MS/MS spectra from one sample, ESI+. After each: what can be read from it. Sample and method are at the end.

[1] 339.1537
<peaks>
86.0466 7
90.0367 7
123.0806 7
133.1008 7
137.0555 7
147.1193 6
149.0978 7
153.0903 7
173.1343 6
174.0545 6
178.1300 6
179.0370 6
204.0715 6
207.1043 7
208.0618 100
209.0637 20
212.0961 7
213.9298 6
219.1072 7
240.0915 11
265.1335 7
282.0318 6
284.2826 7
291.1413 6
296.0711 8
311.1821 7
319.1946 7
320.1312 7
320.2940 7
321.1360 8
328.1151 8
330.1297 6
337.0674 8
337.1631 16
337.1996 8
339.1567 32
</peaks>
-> By mass alone: 133.1008 C10H13+, 123.0806 C8H11O+. RT = 3.1 min

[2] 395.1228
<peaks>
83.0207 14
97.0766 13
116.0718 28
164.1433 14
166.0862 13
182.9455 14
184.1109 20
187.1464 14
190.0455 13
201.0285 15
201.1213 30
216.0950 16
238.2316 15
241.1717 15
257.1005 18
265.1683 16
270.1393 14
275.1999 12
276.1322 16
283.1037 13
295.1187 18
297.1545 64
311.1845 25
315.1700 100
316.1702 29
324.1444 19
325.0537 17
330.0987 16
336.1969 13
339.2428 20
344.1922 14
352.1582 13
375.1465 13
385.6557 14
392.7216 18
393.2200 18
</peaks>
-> By mass alone: 164.1433 C11H18N+, 97.0766 C5H9N2+. RT = 3.2 min

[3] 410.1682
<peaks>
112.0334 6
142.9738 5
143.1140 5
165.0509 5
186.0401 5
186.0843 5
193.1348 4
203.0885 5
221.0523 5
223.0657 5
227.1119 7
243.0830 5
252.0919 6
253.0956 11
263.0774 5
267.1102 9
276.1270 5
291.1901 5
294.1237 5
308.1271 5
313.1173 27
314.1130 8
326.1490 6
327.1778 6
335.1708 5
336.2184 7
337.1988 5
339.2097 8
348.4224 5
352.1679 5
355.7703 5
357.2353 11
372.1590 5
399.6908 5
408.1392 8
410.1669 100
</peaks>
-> C20H25N3NaO5+; most likely C20H25N3O5 as [M+Na]+. No structure assigned. Another ion of the same compound would help confirm this. RT = 3.2 min

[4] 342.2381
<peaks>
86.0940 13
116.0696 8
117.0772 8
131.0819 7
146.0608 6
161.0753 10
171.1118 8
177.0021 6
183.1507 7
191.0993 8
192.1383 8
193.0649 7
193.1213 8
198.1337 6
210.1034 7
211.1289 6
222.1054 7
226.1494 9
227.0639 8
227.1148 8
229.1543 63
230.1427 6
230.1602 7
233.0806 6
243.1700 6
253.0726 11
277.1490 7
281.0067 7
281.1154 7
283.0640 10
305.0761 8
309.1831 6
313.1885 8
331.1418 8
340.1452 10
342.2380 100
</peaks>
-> Fragment formulas: 229.1543 C11H21N2O3+, 192.1383 C12H18NO+. Tentative composition C17H32N3O4+. RT = 3.3 min

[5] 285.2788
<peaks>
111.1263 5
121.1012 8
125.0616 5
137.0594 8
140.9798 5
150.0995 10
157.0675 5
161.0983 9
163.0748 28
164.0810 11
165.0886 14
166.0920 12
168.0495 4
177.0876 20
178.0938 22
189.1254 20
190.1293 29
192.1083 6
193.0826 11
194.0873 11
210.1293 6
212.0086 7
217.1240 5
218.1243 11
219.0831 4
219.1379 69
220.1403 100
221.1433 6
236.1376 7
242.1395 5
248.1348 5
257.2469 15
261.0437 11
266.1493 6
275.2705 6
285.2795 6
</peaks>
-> Neutral losses: C2H4 to 257.2469. Tentative composition C18H37O2+. This scan alone may not settle the call. Some main peaks are unassigned, so the spectrum may be mixed. RT = 3.3 min

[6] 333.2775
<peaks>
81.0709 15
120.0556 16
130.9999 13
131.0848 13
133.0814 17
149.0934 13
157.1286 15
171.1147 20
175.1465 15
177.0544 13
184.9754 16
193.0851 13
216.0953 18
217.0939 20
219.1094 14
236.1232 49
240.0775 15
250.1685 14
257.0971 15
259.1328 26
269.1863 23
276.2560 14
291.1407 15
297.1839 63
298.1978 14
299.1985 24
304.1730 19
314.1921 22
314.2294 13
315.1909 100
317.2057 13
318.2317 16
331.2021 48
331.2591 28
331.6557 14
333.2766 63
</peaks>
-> Tentative composition C20H38NaO2+. Another ion of the same compound would help confirm this. Some main peaks are unassigned, so the spectrum may be mixed. RT = 3.6 min

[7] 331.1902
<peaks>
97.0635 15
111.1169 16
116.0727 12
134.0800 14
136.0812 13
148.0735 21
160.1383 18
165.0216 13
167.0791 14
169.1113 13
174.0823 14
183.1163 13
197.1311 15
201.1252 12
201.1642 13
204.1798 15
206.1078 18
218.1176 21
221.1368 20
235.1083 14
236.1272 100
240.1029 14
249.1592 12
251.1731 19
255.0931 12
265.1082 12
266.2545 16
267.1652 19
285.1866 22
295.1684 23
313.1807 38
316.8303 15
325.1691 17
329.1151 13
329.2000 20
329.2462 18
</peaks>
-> Neutral losses: H2O to 313.1807, 2 H2O to 295.1684. Main product ions: 313.1807 C20H25O3+, 295.1684 C20H23O2+. Composition C20H27O4+; not identified further. Some main peaks are unassigned, so the spectrum may be mixed. RT = 3.6 min

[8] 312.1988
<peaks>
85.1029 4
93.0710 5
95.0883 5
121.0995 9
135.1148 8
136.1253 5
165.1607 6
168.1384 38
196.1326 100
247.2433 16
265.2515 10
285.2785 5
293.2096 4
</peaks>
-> Tentative composition C16H27N2O4+. What was isolated is the M+1 isotope of that ion. RT = 3.6 min

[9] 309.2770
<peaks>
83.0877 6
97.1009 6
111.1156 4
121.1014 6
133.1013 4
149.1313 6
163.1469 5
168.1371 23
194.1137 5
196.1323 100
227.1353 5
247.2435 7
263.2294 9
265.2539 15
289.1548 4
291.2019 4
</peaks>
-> Tentative composition C20H37O2+. This scan alone may not settle the call. Some main peaks are unassigned, so the spectrum may be mixed. RT = 3.6 min

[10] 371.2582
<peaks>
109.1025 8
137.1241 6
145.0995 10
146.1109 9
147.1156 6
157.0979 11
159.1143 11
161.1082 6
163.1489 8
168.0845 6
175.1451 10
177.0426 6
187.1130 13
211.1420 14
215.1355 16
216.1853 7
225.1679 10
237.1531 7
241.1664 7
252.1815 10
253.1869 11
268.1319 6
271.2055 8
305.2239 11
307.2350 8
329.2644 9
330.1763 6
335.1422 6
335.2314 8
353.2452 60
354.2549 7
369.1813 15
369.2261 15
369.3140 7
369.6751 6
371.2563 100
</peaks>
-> Fragments: 353.2452 C24H33O2+, 305.2239 C23H29+. Tentative composition C24H35O3+. Possibly formed in the source. RT = 3.7 min

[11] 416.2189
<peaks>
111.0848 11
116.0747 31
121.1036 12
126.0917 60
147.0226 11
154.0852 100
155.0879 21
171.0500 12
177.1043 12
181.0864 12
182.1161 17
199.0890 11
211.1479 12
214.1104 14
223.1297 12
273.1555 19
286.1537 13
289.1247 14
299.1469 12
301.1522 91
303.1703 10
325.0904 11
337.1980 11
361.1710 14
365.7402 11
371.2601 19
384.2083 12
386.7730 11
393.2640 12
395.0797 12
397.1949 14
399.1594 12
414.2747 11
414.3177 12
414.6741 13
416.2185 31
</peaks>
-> C22H30N3O5+; most likely C22H29N3O5 as [M+H]+. No structure assigned. This scan alone may not settle the call. RT = 3.7 min

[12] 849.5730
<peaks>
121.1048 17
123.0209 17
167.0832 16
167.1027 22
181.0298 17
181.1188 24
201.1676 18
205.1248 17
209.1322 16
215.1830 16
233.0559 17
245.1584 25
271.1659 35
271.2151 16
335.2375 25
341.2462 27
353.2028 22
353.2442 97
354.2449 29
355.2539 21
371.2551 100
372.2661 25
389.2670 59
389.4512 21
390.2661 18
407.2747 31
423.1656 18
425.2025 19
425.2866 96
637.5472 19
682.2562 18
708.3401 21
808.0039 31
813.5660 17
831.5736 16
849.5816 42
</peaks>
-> Fragments: 425.2866 C24H41O6+, 371.2551 C24H35O3+. Tentative composition C48H81O12+. RT = 3.7 min

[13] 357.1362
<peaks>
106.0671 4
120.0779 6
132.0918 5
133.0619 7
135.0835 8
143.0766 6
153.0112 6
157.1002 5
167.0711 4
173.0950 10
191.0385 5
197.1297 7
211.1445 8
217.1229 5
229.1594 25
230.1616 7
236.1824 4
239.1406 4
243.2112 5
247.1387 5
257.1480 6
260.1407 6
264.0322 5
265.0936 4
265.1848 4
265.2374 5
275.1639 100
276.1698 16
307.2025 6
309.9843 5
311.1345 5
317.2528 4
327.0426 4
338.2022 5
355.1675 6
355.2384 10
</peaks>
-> Peaks explained: 275.1639 C17H23O3+, 229.1594 C16H21O+. Tentative composition C17H25O6S+. RT = 3.8 min

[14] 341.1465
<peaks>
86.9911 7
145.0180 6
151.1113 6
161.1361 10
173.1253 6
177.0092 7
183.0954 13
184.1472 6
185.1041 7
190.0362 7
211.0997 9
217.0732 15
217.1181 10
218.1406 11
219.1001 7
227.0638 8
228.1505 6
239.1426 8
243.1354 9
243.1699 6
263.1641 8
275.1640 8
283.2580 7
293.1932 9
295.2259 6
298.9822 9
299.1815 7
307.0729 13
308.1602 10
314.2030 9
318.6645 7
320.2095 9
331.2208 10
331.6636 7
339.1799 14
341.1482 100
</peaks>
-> Tentative composition C17H22N2NaO4+. Another ion of the same compound would help confirm this. RT = 3.8 min

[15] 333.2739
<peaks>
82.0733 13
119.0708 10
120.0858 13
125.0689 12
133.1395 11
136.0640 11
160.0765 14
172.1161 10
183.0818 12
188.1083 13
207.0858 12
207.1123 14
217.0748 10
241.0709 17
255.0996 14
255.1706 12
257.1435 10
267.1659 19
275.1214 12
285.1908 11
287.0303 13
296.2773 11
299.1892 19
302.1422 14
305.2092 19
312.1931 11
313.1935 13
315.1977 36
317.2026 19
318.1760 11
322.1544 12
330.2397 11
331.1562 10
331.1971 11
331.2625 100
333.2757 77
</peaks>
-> Tentative composition C20H38NaO2+. Another ion of the same compound would help confirm this. Some main peaks are unassigned, so the spectrum may be mixed. RT = 3.9 min

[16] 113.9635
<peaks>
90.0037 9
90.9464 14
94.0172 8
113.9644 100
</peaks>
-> Likely iron adduct ion: FeC2H4NO+. This scan alone may not settle the call. RT = 4.0 min

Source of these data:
Organism or sample type: Mus musculus
Mass spectrometer: maXis
Preparation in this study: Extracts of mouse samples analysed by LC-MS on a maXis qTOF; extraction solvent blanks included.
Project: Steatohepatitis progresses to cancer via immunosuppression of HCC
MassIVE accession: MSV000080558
